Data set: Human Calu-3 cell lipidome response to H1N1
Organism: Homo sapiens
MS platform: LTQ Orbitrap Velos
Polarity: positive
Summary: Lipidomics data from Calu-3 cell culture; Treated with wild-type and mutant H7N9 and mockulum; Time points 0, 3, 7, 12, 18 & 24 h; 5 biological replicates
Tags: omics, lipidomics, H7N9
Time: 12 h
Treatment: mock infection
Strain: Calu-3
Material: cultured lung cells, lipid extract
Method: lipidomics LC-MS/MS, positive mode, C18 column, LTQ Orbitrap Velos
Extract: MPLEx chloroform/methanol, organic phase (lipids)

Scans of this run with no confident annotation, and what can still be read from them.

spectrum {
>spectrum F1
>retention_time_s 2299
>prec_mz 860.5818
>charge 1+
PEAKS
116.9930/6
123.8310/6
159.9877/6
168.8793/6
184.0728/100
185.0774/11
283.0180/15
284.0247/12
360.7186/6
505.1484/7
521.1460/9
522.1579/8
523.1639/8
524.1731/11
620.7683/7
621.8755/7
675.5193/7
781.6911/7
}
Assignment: A weak lead: PS O-43:8, C49H82NO9P, [M+H]+. This scan alone may not settle the call. (p = 0.66).
Peak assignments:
  m/z 159.9877 C4H2NO6+
  m/z 184.0728 C5H15NO4P+

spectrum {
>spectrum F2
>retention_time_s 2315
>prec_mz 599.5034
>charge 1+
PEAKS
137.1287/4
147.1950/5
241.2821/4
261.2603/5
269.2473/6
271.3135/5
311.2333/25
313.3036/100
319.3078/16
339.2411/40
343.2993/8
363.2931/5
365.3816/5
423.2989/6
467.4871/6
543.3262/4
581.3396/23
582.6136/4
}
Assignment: Tentative composition C39H67O4+. Some main peaks are unassigned, so the spectrum may be mixed.

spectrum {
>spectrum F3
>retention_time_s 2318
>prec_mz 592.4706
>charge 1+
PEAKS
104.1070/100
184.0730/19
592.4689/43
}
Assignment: Likely formula C32H66NO6P ([M+H]+, ion C32H67NO6P+). Likely class: Glycerophospholipids. (p = 0.98).
Peak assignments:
  m/z 104.1070 C5H14NO+
  m/z 184.0730 C5H15NO4P+
  m/z 592.4689 precursor

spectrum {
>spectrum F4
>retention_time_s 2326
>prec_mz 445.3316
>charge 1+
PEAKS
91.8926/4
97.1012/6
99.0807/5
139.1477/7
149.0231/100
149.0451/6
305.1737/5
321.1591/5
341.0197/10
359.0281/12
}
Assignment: Likely formula C28H44O4 ([M+H]+, ion C28H45O4+). (p = 0.82).
Structure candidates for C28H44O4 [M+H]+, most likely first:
  CCCCCCC=CCCOC(=O)c1ccccc1C(=O)OCCCCCCCCCC (in silico) (0.11)
  not listed (0.89)
Peak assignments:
  m/z 97.1012 C7H13+
  m/z 99.0807 C6H11O+
  m/z 139.1477 C10H19+
  m/z 149.0231 C8H5O3+
  m/z 305.1737 C18H25O4+

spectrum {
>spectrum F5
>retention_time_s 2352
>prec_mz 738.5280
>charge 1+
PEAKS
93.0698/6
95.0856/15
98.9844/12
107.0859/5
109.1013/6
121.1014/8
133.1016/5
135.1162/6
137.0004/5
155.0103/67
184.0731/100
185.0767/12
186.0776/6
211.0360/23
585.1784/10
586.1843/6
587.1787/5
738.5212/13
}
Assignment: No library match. Formula: undetermined. Low-mass fragments fit 135.1162 C10H15+, 121.1014 C9H13+, 109.1013 C8H13+, 95.0856 C7H11+, 93.0698 C7H9+.

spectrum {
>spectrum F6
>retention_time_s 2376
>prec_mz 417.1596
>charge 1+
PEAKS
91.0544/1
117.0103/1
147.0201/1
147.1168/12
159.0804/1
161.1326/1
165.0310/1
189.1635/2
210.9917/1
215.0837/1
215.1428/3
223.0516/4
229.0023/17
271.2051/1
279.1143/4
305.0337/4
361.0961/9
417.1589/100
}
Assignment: [M+H]+ of C19H30O6P2; a weak lead is CC(C)(C)c1ccc(OP2OCC3(COP(O)OC3)CO2)c(C(C)(C)C)c1 or something close to it. (p = 0.51).
Structure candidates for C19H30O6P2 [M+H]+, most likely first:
  CC(C)(C)c1ccc(OP2OCC3(COP(O)OC3)CO2)c(C(C)(C)C)c1 (0.35)
  not listed (0.65)
Peak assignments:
  m/z 91.0544 C7H7+
  m/z 147.0201 C5H8O3P+
  m/z 147.1168 C11H15+
  m/z 159.0804 C11H11O+
  m/z 161.1326 C12H17+
  m/z 189.1635 C14H21+
  m/z 210.9917 C5H9O5P2+
  m/z 215.0837 C10H16O3P+
  m/z 215.1428 C15H19O+
  m/z 223.0516 C11H12O3P+
  m/z 229.0023 C5H11O6P2+
  m/z 279.1143 C15H20O3P+
  m/z 305.0337 C11H15O6P2+
  m/z 361.0961 C15H23O6P2+ (C4H8 lost)
  m/z 417.1589 precursor

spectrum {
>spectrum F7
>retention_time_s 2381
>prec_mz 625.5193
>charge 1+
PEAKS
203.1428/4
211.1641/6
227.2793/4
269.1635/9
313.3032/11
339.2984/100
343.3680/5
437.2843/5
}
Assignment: The ion is C41H69O4+. This scan alone may not settle the call. Some main peaks are unassigned, so the spectrum may be mixed.

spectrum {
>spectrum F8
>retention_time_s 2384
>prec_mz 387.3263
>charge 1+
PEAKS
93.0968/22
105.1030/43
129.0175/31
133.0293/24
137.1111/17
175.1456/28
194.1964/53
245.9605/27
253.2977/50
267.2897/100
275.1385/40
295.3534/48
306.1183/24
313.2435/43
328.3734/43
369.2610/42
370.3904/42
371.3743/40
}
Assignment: The ion is C26H43O2+. This scan alone may not settle the call. Some main peaks are unassigned, so the spectrum may be mixed.

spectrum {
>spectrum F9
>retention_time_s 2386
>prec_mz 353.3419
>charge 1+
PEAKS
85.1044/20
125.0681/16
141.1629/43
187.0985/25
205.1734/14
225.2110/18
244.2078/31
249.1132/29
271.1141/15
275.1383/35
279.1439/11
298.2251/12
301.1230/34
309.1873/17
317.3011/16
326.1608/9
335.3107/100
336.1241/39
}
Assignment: The ion is C23H45O2+. This scan alone may not settle the call.

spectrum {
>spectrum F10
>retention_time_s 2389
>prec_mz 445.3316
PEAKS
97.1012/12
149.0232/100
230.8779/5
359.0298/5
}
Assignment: Tentative composition C28H45O4+. This scan alone may not settle the call. (p = 0.88).
Structure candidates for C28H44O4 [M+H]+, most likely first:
  CCCCCCC=CCCOC(=O)c1ccccc1C(=O)OCCCCCCCCCC (in silico) (0.09)
  CC1CCC(C(C)C)C(OC(=O)C2=CCC(C(=O)OC3CC(C)CCC3C(C)C)=CC2)C1 (0.03)
  not listed (0.88)
Peak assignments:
  m/z 97.1012 C7H13+
  m/z 149.0232 C8H5O3+

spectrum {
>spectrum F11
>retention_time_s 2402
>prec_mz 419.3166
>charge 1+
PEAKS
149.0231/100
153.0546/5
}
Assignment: Likely formula C26H42O4 ([M+H]+, ion C26H43O4+). Likely class: Benzene and substituted derivatives. (p = 0.70).
Structure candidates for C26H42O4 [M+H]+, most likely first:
  Diisononyl phthalate, CC(C)CCCCCCOC(=O)c1ccccc1C(=O)OCCCCCCC(C)C (0.18)
  Octyl decyl phthalate, CCCCCCCCCCOC(=O)c1ccccc1C(=O)OCCCCCCCC (0.05)
  2-O-(5-methylhexyl) 1-O-undecyl benzene-1,2-dicarboxylate, CCCCCCCCCCCOC(=O)c1ccccc1C(=O)OCCCCC(C)C (0.04)
  1-O-dodecyl 2-O-(4-methylpentyl) benzene-1,2-dicarboxylate, CCCCCCCCCCCCOC(=O)c1ccccc1C(=O)OCCCC(C)C (0.04)
  2-O-butan-2-yl 1-O-tetradecyl benzene-1,2-dicarboxylate, CCCCCCCCCCCCCCOC(=O)c1ccccc1C(=O)OC(C)CC (0.04)
  not listed (0.65)
Peak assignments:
  m/z 149.0231 C8H5O3+
  m/z 153.0546 C8H9O3+

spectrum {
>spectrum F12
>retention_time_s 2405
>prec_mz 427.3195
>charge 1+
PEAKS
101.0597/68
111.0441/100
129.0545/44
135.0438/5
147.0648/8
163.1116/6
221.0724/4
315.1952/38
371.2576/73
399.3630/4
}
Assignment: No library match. Tentative formulas, best first: C28H43O3+, score 0.43. Mass differences fit C4H8 to 371.2576. Low-mass fragments fit 111.0441 C6H7O2+, 101.0597 C5H9O2+.

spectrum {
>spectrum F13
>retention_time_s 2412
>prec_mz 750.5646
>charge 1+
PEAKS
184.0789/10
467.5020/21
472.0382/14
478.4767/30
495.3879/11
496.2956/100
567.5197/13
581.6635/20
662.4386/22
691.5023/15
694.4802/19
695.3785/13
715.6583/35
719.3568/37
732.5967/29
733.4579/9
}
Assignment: Tentative composition C40H81NO9P+.

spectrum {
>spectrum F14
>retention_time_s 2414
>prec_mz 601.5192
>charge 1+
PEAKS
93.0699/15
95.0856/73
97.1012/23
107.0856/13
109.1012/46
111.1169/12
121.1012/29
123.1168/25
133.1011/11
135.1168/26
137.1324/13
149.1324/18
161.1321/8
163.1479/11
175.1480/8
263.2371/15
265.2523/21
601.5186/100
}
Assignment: Likely formula C39H70O5 ([M+H-H2O]+, ion C39H69O4+). (p = 0.84).
Peak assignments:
  m/z 93.0699 C7H9+
  m/z 95.0856 C7H11+
  m/z 97.1012 C7H13+
  m/z 107.0856 C8H11+
  m/z 109.1012 C8H13+
  m/z 111.1169 C8H15+
  m/z 121.1012 C9H13+
  m/z 123.1168 C9H15+
  m/z 133.1011 C10H13+
  m/z 135.1168 C10H15+
  m/z 137.1324 C10H17+
  m/z 149.1324 C11H17+
  m/z 161.1321 C12H17+
  m/z 163.1479 C12H19+
  m/z 175.1480 C13H19+
  m/z 263.2371 C18H31O+
  m/z 265.2523 C18H33O+
  m/z 601.5186 precursor

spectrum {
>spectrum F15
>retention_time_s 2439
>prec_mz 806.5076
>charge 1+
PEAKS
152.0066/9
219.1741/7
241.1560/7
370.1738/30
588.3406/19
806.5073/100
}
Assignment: [M+Na]+ of C48H69N3O6; a weak lead is CC(C)Cc1cc(Cn2c(=O)n(Cc3cc(CC(C)C)c(O)c(C(C)(C)C)c3)c(=O)n(Cc3cc(CC(C)C)c(O)c(C(C)(C)C)c3)c2=O)cc(C(C)(C)C)c1O or something close to it. (p = 0.51).
Structure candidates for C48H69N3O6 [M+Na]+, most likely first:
  Irganox 3114, CC(C)(C)c1cc(Cn2c(=O)n(Cc3cc(C(C)(C)C)c(O)c(C(C)(C)C)c3)c(=O)n(Cc3cc(C(C)(C)C)c(O)c(C(C)(C)C)c3)c2=O)cc(C(C)(C)C)c1O (0.30)
  CC(C)Cc1cc(Cn2c(=O)n(Cc3cc(CC(C)C)c(O)c(C(C)(C)C)c3)c(=O)n(Cc3cc(CC(C)C)c(O)c(C(C)(C)C)c3)c2=O)cc(C(C)(C)C)c1O (0.03)
  not listed (0.67)
Peak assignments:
  m/z 152.0066 C3H3N3NaO3+
  m/z 219.1741 C15H23O+
  m/z 241.1560 C15H22NaO+
  m/z 370.1738 C18H25N3NaO4+
  m/z 806.5073 precursor
